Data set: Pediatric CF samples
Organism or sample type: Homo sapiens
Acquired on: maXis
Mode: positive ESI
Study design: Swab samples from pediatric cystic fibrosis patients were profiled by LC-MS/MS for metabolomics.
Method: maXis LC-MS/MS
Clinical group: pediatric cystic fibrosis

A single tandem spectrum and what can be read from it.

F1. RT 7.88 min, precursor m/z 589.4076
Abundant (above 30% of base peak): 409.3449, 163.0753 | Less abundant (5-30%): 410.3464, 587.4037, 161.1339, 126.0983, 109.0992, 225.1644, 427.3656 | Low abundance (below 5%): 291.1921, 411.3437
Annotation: Ion formula probably C35H57O7+.
Assigned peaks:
  m/z 411.3437 C25H47O4+
  m/z 409.3449 C29H45O+
  m/z 163.0753 C10H11O2+
